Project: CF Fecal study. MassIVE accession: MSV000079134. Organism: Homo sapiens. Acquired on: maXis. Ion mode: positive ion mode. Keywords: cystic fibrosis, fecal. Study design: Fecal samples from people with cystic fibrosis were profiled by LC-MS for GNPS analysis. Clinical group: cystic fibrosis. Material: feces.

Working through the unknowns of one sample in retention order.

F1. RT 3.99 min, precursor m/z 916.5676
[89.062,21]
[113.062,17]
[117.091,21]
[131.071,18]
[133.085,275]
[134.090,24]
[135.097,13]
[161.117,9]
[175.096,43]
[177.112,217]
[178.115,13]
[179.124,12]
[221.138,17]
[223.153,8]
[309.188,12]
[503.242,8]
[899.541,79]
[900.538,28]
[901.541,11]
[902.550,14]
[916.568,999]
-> Tentative composition C40H86NO21+. Likely class: Organooxygen compounds.
Possible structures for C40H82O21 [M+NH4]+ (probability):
0.47 OCCOCCOCCOCCOCCOCCOCCOCCOCCOCCOCCOCCOCCOCCOCCOCCOCCOCCOCCOCCO
0.53 other
Peak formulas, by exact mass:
m/z 117.091 C6H13O2+
m/z 131.071 C6H11O3+
m/z 133.085 C6H13O3+
m/z 175.096 C8H15O4+
m/z 177.112 C8H17O4+
m/z 221.138 C10H21O5+
m/z 899.541 C40H83O21+ loss of NH3
m/z 900.538 C39H82NO21+ loss of CH4
m/z 916.568 C40H86NO21+ (precursor)

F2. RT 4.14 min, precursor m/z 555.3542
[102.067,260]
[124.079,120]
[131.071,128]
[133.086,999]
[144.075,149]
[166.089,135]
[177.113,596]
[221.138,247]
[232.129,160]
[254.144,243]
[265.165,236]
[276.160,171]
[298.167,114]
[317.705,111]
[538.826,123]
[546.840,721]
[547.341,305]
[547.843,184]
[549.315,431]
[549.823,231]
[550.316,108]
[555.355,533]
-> Fragments with one fitting formula: 133.086 C6H13O3+, 131.071 C6H11O3+.

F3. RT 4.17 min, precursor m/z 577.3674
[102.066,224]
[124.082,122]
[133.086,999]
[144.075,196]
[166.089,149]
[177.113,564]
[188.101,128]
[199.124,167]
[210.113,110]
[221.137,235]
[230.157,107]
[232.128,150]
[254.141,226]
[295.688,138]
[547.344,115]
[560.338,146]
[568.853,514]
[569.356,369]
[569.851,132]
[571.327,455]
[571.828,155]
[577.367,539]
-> Losses from the precursor: NH3 to 560.338. Fragments with one fitting formula: 133.086 C6H13O3+.

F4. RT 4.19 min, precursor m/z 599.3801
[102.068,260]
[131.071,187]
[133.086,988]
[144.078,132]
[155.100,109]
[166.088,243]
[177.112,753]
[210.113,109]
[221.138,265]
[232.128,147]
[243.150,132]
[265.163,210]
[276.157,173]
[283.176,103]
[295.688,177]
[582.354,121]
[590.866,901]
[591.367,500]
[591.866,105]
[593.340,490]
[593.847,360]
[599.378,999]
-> Losses from the precursor: NH3 to 582.354. Fragments with one fitting formula: 131.071 C6H11O3+.

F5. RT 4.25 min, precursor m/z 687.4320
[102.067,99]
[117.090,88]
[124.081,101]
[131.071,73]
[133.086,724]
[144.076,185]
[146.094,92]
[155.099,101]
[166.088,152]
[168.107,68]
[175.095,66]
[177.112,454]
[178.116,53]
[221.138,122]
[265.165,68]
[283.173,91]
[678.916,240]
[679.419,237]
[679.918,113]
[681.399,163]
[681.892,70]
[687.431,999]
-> Fragments with one fitting formula: 144.076 C5H10N3O2+, 131.071 C6H11O3+.

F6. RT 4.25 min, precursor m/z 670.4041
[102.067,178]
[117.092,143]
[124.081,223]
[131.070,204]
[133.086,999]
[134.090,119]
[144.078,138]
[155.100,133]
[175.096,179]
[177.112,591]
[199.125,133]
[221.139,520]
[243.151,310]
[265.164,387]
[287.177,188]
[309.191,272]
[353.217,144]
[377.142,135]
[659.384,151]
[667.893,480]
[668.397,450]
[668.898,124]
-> Fragments with one fitting formula: 133.086 C6H13O3+.

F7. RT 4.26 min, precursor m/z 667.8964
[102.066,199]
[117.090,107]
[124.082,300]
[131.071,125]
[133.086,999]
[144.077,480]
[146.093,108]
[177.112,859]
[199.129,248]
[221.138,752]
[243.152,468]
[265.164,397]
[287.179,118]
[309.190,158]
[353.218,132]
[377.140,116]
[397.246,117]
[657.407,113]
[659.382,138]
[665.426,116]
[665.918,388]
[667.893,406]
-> Fragments with one fitting formula: 131.071 C6H11O3+, 102.066 C3H8N3O+.

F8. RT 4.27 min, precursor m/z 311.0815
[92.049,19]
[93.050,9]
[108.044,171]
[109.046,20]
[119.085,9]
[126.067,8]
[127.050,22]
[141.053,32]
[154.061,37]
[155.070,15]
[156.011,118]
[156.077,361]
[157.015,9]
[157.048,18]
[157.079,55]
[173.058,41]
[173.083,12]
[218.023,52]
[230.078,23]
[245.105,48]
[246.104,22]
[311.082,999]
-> Likely Sulfadimethoxine, COc1cc(NS(=O)(=O)c2ccc(N)cc2)nc(OC)n1 (C12H14N4O4S, [M+H]+).
Possible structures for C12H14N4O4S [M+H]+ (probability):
0.78 Sulfadimethoxine, COc1cc(NS(=O)(=O)c2ccc(N)cc2)nc(OC)n1
0.09 sulphamoprine, COc1cc(OC)nc(NS(=O)(=O)c2ccc(N)cc2)n1
0.05 Sulfadoxine, COc1ncnc(NS(=O)(=O)c2ccc(N)cc2)c1OC
0.08 other
Peak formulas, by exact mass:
m/z 92.049 C6H6N+ from *c1ccc(N)cc1
m/z 108.044 C6H6NO+
m/z 127.050 C5H7N2O2+ loss of C7H8N2O2S
m/z 154.061 C6H8N3O2+ from *Nc1cc(OC)nc(OC)n1
m/z 155.070 C8H11O3+ loss of C4H4N4OS
m/z 156.011 C6H6NO2S+ from *S(=O)(=O)c1ccc(N)cc1
m/z 156.077 C6H10N3O2+ from *Nc1cc(OC)nc(OC)n1
m/z 173.058 C9H7N3O+•
m/z 218.023 C6H8N3O4S+ from *S(=O)(=O)Nc1cc(OC)nc(OC)n1
m/z 311.082 C12H15N4O4S+ (precursor)

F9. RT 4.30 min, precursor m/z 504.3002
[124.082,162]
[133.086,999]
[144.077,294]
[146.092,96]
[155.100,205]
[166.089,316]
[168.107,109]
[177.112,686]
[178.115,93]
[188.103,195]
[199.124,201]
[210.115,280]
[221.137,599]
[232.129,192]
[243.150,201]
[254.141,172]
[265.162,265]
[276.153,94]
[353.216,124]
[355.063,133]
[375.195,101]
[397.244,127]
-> Fragments with one fitting formula: 146.092 C5H12N3O2+, 133.086 C6H13O3+.

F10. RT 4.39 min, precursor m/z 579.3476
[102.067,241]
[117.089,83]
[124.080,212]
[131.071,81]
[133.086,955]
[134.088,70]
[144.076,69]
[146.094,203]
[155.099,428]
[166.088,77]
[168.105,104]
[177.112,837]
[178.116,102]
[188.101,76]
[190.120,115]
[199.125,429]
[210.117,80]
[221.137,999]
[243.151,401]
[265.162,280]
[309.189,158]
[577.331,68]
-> Fragments with one fitting formula: 144.076 C5H10N3O2+, 131.071 C6H11O3+.

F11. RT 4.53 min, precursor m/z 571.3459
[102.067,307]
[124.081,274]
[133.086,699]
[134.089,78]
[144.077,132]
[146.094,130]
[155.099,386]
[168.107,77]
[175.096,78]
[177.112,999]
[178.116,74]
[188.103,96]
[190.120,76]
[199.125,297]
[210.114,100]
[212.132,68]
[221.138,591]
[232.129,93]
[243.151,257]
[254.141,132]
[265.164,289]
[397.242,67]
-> Fragments with one fitting formula: 133.086 C6H13O3+.

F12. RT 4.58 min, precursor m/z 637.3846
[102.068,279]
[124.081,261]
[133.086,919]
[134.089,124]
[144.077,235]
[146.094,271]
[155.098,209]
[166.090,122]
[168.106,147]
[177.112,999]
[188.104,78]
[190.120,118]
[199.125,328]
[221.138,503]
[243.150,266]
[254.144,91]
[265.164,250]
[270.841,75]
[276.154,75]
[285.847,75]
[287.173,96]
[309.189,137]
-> Fragments with one fitting formula: 133.086 C6H13O3+.

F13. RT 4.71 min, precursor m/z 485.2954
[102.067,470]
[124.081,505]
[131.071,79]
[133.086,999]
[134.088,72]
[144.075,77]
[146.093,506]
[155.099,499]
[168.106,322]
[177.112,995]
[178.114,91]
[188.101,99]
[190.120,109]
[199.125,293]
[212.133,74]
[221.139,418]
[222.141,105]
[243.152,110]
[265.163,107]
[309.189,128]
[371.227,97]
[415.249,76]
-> Tentative composition C22H45O11+. Another ion of the same compound would help confirm this.
Peak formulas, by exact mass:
m/z 131.071 C6H11O3+
m/z 133.086 C6H13O3+
m/z 177.112 C8H17O4+
m/z 221.139 C10H21O5+
m/z 265.163 C12H25O6+
m/z 309.189 C14H29O7+ loss of C8H16O4
m/z 371.227 C16H35O9+ loss of C6H10O2

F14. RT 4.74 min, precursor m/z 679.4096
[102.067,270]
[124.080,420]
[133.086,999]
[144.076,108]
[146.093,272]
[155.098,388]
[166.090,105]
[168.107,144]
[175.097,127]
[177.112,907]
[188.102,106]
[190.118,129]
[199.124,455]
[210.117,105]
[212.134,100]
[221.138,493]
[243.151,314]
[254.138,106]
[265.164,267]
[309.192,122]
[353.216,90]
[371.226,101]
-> Tentatively HO-PEG15-OH, OCCOCCOCCOCCOCCOCCOCCOCCOCCOCCOCCOCCOCCOCCOCCO (C30H62O16, [M+H]+).
Possible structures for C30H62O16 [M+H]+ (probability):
0.60 HO-PEG15-OH, OCCOCCOCCOCCOCCOCCOCCOCCOCCOCCOCCOCCOCCOCCOCCO
0.40 other
Peak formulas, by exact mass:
m/z 133.086 C6H13O3+
m/z 175.097 C8H15O4+
m/z 177.112 C8H17O4+
m/z 221.138 C10H21O5+
m/z 265.164 C12H25O6+
m/z 309.192 C14H29O7+
m/z 353.216 C16H33O8+
m/z 371.226 C16H35O9+

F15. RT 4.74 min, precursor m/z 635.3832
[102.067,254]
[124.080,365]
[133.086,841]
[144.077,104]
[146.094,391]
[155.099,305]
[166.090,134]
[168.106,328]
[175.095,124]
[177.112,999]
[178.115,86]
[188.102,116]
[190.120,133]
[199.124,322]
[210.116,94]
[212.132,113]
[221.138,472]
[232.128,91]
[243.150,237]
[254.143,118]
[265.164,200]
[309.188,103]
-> Likely HO-PEG14-OH, OCCOCCOCCOCCOCCOCCOCCOCCOCCOCCOCCOCCOCCOCCO (C28H58O15, [M+H]+). Likely class: Organooxygen compounds.
Possible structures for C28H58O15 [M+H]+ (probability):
0.75 HO-PEG14-OH, OCCOCCOCCOCCOCCOCCOCCOCCOCCOCCOCCOCCOCCOCCO
0.25 other
Peak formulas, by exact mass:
m/z 133.086 C6H13O3+ from *CCOCCOCCO
m/z 175.095 C8H15O4+
m/z 177.112 C8H17O4+ from *CCOCCOCCOCCO
m/z 221.138 C10H21O5+ from *CCOCCOCCOCCOCCO
m/z 265.164 C12H25O6+ from *CCOCCOCCOCCOCCOCCO

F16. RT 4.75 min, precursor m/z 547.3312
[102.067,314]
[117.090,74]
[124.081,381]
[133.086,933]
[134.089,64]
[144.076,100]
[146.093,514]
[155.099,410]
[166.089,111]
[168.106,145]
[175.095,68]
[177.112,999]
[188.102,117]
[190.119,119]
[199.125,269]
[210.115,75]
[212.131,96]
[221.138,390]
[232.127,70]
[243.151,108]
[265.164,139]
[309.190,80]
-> Likely dodecaethylene glycol, OCCOCCOCCOCCOCCOCCOCCOCCOCCOCCOCCOCCO (C24H50O13, [M+H]+).
Possible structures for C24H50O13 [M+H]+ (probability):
0.78 dodecaethylene glycol, OCCOCCOCCOCCOCCOCCOCCOCCOCCOCCOCCOCCO
0.22 other
Peak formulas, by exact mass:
m/z 117.090 C6H13O2+
m/z 133.086 C6H13O3+ from *CCOCCOCCO
m/z 177.112 C8H17O4+ from *CCOCCOCCOCCO
m/z 221.138 C10H21O5+ from *CCOCCOCCOCCOCCO
m/z 265.164 C12H25O6+ from *CCOCCOCCOCCOCCOCCO
m/z 309.190 C14H29O7+ from *CCOCCOCCOCCOCCOCCOCCO

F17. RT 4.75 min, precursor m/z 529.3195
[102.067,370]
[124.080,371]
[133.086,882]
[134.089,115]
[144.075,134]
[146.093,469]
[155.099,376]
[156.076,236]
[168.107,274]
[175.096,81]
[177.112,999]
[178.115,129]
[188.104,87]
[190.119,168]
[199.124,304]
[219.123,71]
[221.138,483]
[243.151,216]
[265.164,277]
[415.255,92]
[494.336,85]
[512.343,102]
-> Tentative composition C24H49O12+. Another ion of the same compound would help confirm this.
Peak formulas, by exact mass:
m/z 133.086 C6H13O3+
m/z 175.096 C8H15O4+
m/z 177.112 C8H17O4+
m/z 219.123 C10H19O5+
m/z 221.138 C10H21O5+
m/z 265.164 C12H25O6+
m/z 415.255 C18H39O10+ loss of C6H10O2

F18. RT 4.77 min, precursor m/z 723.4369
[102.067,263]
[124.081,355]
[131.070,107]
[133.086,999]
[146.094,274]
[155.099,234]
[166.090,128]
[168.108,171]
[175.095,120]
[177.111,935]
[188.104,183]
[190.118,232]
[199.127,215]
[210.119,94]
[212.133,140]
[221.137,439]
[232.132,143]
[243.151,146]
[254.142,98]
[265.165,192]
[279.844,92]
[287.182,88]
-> Tentatively HO-PEG16-OH, OCCOCCOCCOCCOCCOCCOCCOCCOCCOCCOCCOCCOCCOCCOCCOCCO (C32H66O17, [M+H]+).
Possible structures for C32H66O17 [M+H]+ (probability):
0.67 HO-PEG16-OH, OCCOCCOCCOCCOCCOCCOCCOCCOCCOCCOCCOCCOCCOCCOCCOCCO
0.33 other
Peak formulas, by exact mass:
m/z 131.070 C6H11O3+
m/z 133.086 C6H13O3+
m/z 175.095 C8H15O4+
m/z 177.111 C8H17O4+
m/z 221.137 C10H21O5+
m/z 265.165 C12H25O6+

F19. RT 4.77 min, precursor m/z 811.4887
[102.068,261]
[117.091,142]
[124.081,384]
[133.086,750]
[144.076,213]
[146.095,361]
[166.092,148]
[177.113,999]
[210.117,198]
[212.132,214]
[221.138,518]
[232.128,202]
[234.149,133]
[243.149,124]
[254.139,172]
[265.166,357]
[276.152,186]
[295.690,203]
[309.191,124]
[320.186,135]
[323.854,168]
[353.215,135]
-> C36H75O19+; most likely C36H74O19 as [M+H]+. No structure assigned.
Possible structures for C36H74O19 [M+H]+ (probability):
0.47 OCCOCCOCCOCCOCCOCCOCCOCCOCCOCCOCCOCCOCCOCCOCCOCCOCCOCCO
0.53 other
Peak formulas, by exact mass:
m/z 117.091 C6H13O2+
m/z 133.086 C6H13O3+
m/z 177.113 C8H17O4+
m/z 221.138 C10H21O5+
m/z 276.152 C20H20O+•
m/z 309.191 C14H29O7+
m/z 353.215 C16H33O8+

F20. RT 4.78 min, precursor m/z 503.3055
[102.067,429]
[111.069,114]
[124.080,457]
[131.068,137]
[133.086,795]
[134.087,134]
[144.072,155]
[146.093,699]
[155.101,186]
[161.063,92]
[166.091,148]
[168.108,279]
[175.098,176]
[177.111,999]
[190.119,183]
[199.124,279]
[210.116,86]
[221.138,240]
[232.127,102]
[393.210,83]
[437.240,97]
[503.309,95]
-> Likely undecaethylene glycol, OCCOCCOCCOCCOCCOCCOCCOCCOCCOCCOCCO (C22H46O12, [M+H]+).
Possible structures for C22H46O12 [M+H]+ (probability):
0.77 undecaethylene glycol, OCCOCCOCCOCCOCCOCCOCCOCCOCCOCCOCCO
0.23 other
Peak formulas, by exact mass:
m/z 133.086 C6H13O3+ from *CCOCCOCCO
m/z 177.111 C8H17O4+ from *CCOCCOCCOCCO
m/z 221.138 C10H21O5+ from *CCOCCOCCOCCOCCO
m/z 437.240 C20H37O10+ loss of C2H10O2
m/z 503.309 C22H47O12+ (precursor)

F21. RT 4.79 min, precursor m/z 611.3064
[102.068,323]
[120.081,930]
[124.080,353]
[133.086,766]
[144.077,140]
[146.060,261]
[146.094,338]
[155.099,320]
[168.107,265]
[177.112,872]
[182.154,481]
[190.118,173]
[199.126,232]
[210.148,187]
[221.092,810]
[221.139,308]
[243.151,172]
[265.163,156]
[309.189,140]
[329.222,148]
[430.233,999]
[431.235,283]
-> Fragments with one fitting formula: 120.081 C8H10N+.

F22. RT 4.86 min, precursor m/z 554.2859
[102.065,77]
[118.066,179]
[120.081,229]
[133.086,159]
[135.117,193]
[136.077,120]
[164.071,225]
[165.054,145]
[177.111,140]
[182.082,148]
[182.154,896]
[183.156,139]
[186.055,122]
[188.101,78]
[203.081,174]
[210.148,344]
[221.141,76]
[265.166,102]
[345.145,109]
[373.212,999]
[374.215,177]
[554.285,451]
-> Tentative composition C30H40N3O7+.
Peak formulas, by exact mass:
m/z 102.065 C3H8N3O+
m/z 118.066 C8H8N+
m/z 120.081 C8H10N+
m/z 135.117 C10H15+
m/z 136.077 C8H10NO+
m/z 164.071 C9H10NO2+
m/z 165.054 C9H9O3+
m/z 182.082 C9H12NO3+
m/z 182.154 C11H20NO+
m/z 186.055 C11H8NO2+
m/z 203.081 C11H11N2O2+
m/z 210.148 C12H20NO2+
m/z 265.166 C12H25O6+
m/z 345.145 C18H21N2O5+
m/z 373.212 C21H29N2O4+ loss of C9H11NO3
m/z 554.285 C30H40N3O7+ (precursor)
